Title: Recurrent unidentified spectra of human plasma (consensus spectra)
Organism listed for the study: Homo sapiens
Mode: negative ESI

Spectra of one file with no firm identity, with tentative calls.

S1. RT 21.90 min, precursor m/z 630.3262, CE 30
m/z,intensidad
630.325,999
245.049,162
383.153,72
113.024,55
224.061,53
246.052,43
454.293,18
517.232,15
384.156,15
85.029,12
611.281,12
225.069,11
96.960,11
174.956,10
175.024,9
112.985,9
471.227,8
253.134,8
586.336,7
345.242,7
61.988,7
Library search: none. No formula scored well. Losses from the precursor: C6H8O6 to 454.293. Fragments with one fitting formula: 113.024 C5H5O3-, 85.029 C4H5O2-.

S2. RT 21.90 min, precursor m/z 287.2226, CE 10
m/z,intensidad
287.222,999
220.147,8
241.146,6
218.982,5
Best ion formula, uncertain: C16H31O4-.

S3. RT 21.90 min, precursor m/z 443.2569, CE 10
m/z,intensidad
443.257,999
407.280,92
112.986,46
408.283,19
C24H40ClO5-; most likely C24H40O5 as [M+Cl]-. No structure assigned. Confidence 0.73.
Ranked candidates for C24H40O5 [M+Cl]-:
  cholic acid, CC(CCC(=O)O)C1CCC2C3C(O)CC4CC(O)CCC4(C)C3CC(O)C12C 0.32
  1,3,12-Trihydroxycholan-24-oic acid, CC(CCC(=O)O)C1CCC2C3CCC4CC(O)CC(O)C4(C)C3CC(O)C12C 0.05
  Muricholic acid, CC(CCC(=O)O)C1CCC2C3C(O)C(O)C4CC(O)CCC4(C)C3CCC12C 0.05
  other 0.58
